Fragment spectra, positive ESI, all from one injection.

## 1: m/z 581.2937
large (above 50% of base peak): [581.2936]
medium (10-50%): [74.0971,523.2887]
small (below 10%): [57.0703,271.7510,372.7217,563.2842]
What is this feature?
Composition C28H46NaO11+; not identified further. Another ion of the same compound would help confirm this. Eluted at 7.8 min.

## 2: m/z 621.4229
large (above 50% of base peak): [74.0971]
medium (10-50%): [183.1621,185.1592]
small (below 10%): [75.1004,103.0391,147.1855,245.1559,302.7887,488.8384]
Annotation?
Fragments with one fitting formula: 103.0391 C4H7O3+, 74.0971 C4H12N+. Eluted at 7.8 min.

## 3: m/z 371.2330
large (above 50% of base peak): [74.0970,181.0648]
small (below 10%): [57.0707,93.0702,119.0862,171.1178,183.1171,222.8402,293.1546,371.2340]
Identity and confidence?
Tentative composition C22H31N2O3+. (p = 0.76). Eluted at 8.0 min.
Fragment ions: 57.0707 C4H9+; 74.0970 C4H12N+; 93.0702 C7H9+; 119.0862 C9H11+; 171.1178 C13H15+; 181.0648 C13H9O+; 183.1171 C14H15+; 293.1546 C20H21O2+ loss of C2H10N2O; 371.2340 C22H31N2O3+ precursor

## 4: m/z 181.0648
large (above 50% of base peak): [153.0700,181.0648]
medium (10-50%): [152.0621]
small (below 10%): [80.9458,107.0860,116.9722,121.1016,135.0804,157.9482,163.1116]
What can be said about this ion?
Likely formula C13H8O ([M+H]+, ion C13H9O+). A better scan would help confirm this. (p = 0.78). Eluted at 8.1 min.
Chance of each structure for C13H8O [M+H]+: Fluorenone, O=C1c2ccccc2-c2ccccc21: 0.43; Phenalen-1-one, O=C1C=Cc2cccc3cccc1c23: 0.08; 2-phenylbicyclo[4.1.0]hepta-1(6),2,4-trien-7-one, O=c1c2cccc(-c3ccccc3)c12: 0.03; something else: 0.46
Fragment ions: 152.0621 C12H8+•; 153.0700 C12H9+ loss of CO; 181.0648 C13H9O+ precursor

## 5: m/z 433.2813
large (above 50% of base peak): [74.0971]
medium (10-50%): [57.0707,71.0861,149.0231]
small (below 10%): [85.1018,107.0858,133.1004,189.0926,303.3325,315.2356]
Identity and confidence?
Fragments with one fitting formula: 107.0858 C8H11+, 85.1018 C6H13+, 74.0971 C4H12N+, 71.0861 C5H11+. Eluted at 8.1 min.

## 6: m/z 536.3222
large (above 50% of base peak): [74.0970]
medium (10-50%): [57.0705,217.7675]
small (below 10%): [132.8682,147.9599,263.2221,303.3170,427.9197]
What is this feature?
Fragments with one fitting formula: 74.0970 C4H12N+, 57.0705 C4H9+. Candidate ion formulas, none certain: C29H46NO8+ 0.50. Eluted at 8.1 min.

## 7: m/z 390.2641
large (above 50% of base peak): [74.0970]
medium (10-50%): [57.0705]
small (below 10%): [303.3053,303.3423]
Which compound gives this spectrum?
Tentative composition C23H36NO4+. Another ion of the same compound would help confirm this. (p = 0.74). Eluted at 8.1 min.
Fragment ions: 57.0705 C4H9+; 74.0970 C4H12N+

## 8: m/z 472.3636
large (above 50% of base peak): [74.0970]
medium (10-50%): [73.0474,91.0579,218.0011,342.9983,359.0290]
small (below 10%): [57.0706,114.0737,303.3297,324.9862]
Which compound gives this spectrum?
Fragments with one fitting formula: 74.0970 C4H12N+, 57.0706 C4H9+. Eluted at 8.1 min.

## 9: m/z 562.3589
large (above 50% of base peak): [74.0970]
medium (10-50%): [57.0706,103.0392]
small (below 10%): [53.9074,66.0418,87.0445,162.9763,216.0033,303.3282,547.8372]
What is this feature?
Tentative composition C28H52NO10+. A better scan would help confirm this. (p = 0.84). Eluted at 8.2 min.
Fragment ions: 57.0706 C4H9+; 87.0445 C4H7O2+; 103.0392 C4H7O3+

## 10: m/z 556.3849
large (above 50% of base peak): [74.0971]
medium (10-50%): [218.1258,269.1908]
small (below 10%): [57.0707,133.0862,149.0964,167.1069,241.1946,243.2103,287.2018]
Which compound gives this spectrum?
Fragments with one fitting formula: 149.0964 C10H13O+, 133.0862 C6H13O3+, 74.0971 C4H12N+. Eluted at 8.2 min.

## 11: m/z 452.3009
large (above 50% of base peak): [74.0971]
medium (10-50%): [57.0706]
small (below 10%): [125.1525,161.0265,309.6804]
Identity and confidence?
Tentative composition C25H42NO6+. A better scan would help confirm this. (p = 0.75). Eluted at 8.3 min.
Fragment ions: 57.0706 C4H9+; 74.0971 C4H12N+

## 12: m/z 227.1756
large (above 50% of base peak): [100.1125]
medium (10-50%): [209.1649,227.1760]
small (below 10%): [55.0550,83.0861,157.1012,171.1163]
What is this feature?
[M+H]+ of C12H22N2O2; best candidate, uncertain: 1,8-diazacyclotetradecane-2,7-dione, O=C1CCCCC(=O)NCCCCCCN1. (p = 0.62). Eluted at 8.3 min.
Chance of each structure for C12H22N2O2 [M+H]+: 1,8-diazacyclotetradecane-2,7-dione, O=C1CCCCC(=O)NCCCCCCN1: 0.62; something else: 0.38
Fragment ions: 55.0550 C4H7+; 83.0861 C6H11+; 100.1125 C6H14N+; 209.1649 C12H21N2O+ loss of H2O; 227.1760 C12H23N2O2+ precursor

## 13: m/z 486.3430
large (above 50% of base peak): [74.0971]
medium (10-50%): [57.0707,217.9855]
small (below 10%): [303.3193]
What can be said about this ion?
Candidate ion formulas, none certain: C26H48NO7+ 0.51. Under C26H48NO7+: main product ions: 74.0971 C4H12N+, 57.0707 C4H9+. Eluted at 8.3 min.

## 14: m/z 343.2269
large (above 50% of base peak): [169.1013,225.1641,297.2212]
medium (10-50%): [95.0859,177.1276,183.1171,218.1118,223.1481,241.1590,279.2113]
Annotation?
Composition C22H31O3+; not identified further. (p = 1.00). Eluted at 8.3 min.
Fragment ions: 95.0859 C7H11+; 169.1013 C13H13+; 177.1276 C12H17O+; 183.1171 C14H15+; 223.1481 C17H19+; 225.1641 C17H21+; 241.1590 C17H21O+; 279.2113 C21H27+ loss of CH2O2 + H2O

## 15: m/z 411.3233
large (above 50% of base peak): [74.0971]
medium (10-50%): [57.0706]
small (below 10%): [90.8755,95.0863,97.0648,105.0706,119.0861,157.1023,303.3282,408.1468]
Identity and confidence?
Fragments with one fitting formula: 74.0971 C4H12N+, 57.0706 C4H9+. Candidate ion formulas, none certain: C23H43N2O4+ 0.26. Eluted at 8.4 min.

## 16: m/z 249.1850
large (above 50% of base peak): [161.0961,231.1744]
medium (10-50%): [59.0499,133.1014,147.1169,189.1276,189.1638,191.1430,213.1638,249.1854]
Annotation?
Likely formula C16H24O2 ([M+H]+, ion C16H25O2+). (p = 0.81). Eluted at 8.4 min.
Fragment ions: 59.0499 C3H7O+; 133.1014 C10H13+; 147.1169 C11H15+; 161.0961 C11H13O+ loss of C5H12O; 189.1276 C13H17O+ loss of C3H8O; 189.1638 C14H21+ loss of C2H4O2; 191.1430 C13H19O+ loss of C3H6O; 213.1638 C16H21+ loss of 2 H2O; 231.1744 C16H23O+ loss of H2O; 249.1854 C16H25O2+ precursor

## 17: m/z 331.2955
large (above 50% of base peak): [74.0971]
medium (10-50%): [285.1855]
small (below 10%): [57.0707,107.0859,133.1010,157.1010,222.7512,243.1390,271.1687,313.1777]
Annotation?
Tentative composition C18H39N2O3+. Another ion of the same compound would help confirm this. (p = 0.83). Eluted at 8.5 min.
Fragment ions: 57.0707 C4H9+; 74.0971 C4H12N+; 107.0859 C8H11+; 133.1010 C10H13+; 157.1010 C12H13+

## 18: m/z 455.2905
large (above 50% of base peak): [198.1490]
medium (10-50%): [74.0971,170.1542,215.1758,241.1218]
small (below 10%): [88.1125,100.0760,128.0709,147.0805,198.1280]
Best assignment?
Tentative composition C27H39N2O4+. (p = 0.85). Eluted at 8.5 min.
Fragment ions: 74.0971 C4H12N+; 88.1125 C5H14N+; 128.0709 C6H10NO2+; 147.0805 C10H11O+; 170.1542 C10H20NO+; 198.1280 C14H16N+; 198.1490 C11H20NO2+; 215.1758 C11H23N2O2+

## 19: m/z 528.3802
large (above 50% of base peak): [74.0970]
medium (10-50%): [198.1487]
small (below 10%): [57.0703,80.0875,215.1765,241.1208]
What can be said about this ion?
Fragments with one fitting formula: 74.0970 C4H12N+, 57.0703 C4H9+. Eluted at 8.6 min.

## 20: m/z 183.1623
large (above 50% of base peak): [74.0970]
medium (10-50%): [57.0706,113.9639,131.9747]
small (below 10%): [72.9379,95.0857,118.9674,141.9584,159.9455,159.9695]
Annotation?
Fragments with one fitting formula: 74.0970 C4H12N+. Eluted at 8.6 min.

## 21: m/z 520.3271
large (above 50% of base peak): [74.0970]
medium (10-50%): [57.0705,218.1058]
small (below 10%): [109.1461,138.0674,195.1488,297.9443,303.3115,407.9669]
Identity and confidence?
Fragments with one fitting formula: 74.0970 C4H12N+, 57.0705 C4H9+. Eluted at 8.7 min.

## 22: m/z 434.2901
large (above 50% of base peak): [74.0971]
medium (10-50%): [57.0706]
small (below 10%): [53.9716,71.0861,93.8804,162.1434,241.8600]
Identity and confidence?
Tentative composition C25H40NO5+. Another ion of the same compound would help confirm this. (p = 0.86). Eluted at 8.7 min.
Fragment ions: 57.0706 C4H9+; 71.0861 C5H11+; 74.0971 C4H12N+

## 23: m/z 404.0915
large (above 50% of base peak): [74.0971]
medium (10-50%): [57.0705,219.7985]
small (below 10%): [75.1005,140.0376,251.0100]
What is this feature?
Candidate ion formulas, none certain: C18H18N3O6S+ 0.74. The first would be C18H17N3O6S as [M+H]+. Under C18H18N3O6S+: peaks explained: 140.0376 C3H10NO3S+, 57.0705 C4H9+. Eluted at 8.7 min.

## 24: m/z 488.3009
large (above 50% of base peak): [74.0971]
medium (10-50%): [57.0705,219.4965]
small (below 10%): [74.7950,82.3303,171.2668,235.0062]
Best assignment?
Tentative composition C28H42NO6+. (p = 0.85). Eluted at 8.8 min.
Fragment ions: 57.0705 C4H9+; 74.0971 C4H12N+

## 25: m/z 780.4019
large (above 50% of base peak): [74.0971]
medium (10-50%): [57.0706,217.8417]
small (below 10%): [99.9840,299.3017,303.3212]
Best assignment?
Fragments with one fitting formula: 74.0971 C4H12N+, 57.0706 C4H9+. Eluted at 8.9 min.

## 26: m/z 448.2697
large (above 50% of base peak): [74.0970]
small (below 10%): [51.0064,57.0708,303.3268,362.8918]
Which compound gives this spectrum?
Fragments with one fitting formula: 74.0970 C4H12N+. Candidate ion formulas, none certain: C25H38NO6+ 0.39. Eluted at 9.0 min.

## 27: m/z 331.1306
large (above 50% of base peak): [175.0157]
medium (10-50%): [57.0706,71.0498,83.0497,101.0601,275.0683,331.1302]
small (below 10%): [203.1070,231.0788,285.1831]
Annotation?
Mass differences fit C4H8 to 275.0683. Candidate ion formulas, none certain: C15H24O6P+ 0.71; C20H20NaO3+ 0.14. The first would be C15H23O6P as [M+H]+. Under C15H24O6P+: main product ions: 275.0683 C11H16O6P+, 231.0788 C10H16O4P+, 203.1070 C13H15O2+, 175.0157 C6H8O4P+, 101.0601 C5H9O2+, 83.0497 C5H7O+, 71.0498 C4H7O+, 57.0706 C4H9+. Eluted at 9.1 min.

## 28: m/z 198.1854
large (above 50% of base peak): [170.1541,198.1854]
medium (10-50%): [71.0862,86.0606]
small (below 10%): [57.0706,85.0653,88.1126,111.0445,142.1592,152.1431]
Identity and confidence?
Likely formula C12H23NO ([M+H]+, ion C12H24NO+). (p = 0.86). Eluted at 9.1 min.
Chance of each structure: N-Octyl-2-pyrrolidone, CCCCCCCCN1CCCC1=O as [M+H]+: 0.08; 4-(octylamino)butanoic acid, CCCCCCCCNCCCC(=O)O as [M+H-H2O]+: 0.06; something else: 0.86
Fragment ions: 57.0706 C4H9+; 71.0862 C5H11+; 85.0653 C5H9O+; 86.0606 C4H8NO+; 88.1126 C5H14N+; 142.1592 C9H20N+ loss of C3H4O; 152.1431 C10H18N+ loss of C2H6O; 170.1541 C10H20NO+ loss of C2H4; 198.1854 C12H24NO+ precursor

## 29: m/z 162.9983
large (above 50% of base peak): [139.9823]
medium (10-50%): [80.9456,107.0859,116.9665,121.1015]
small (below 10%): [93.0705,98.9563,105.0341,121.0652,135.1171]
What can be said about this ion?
Likely inorganic or metal-containing ion. A better scan would help confirm this. (p = 0.78). Eluted at 9.2 min.

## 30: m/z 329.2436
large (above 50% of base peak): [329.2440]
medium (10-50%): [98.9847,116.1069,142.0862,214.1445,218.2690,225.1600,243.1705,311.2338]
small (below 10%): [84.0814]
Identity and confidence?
Likely formula C17H32N2O4 ([M+H]+, ion C17H33N2O4+). (p = 0.73). Eluted at 9.2 min.
Fragment ions: 84.0814 C5H10N+; 116.1069 C6H14NO+; 142.0862 C7H12NO2+; 214.1445 C11H20NO3+; 225.1600 C12H21N2O2+; 243.1705 C12H23N2O3+ loss of C5H10O; 311.2338 C17H31N2O3+ loss of H2O; 329.2440 C17H33N2O4+ precursor

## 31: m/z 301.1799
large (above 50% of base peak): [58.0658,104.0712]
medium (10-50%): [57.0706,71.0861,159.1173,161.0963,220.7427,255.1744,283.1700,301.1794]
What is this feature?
Composition C19H25O3+; not identified further. (p = 0.97). Eluted at 9.3 min.
Fragment ions: 57.0706 C4H9+; 71.0861 C5H11+; 159.1173 C12H15+; 161.0963 C11H13O+; 255.1744 C18H23O+ loss of CH2O2; 283.1700 C19H23O2+ loss of H2O; 301.1794 C19H25O3+ precursor

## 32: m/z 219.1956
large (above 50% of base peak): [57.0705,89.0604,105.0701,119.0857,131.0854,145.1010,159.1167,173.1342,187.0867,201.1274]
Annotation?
Composition C12H27O3+; not identified further. Eluted at 9.4 min.

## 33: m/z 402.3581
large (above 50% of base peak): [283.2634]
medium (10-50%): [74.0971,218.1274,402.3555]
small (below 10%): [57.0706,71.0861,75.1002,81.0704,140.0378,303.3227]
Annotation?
Tentative composition C23H48NO4+. (p = 0.85). Eluted at 9.4 min.
Fragment ions: 57.0706 C4H9+; 71.0861 C5H11+; 74.0971 C4H12N+; 283.2634 C18H35O2+; 402.3555 C23H48NO4+ precursor

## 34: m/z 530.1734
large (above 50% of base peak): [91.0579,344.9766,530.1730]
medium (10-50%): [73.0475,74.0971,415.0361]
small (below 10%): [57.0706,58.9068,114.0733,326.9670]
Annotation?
Fragments with one fitting formula: 74.0971 C4H12N+, 57.0706 C4H9+. Eluted at 9.5 min.

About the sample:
Source given for the study: environmental samples
Mass spectrometer: Q Exactive HF
Study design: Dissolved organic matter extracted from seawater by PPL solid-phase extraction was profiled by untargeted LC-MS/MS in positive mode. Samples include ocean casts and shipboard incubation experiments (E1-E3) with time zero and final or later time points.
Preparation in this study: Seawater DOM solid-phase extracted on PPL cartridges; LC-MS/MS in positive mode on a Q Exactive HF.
Extract: PPL solid-phase extraction
Setting: incubation experiment E2
Method: LC-MS/MS positive mode, Q Exactive HF
Material: seawater dissolved organic matter
Project: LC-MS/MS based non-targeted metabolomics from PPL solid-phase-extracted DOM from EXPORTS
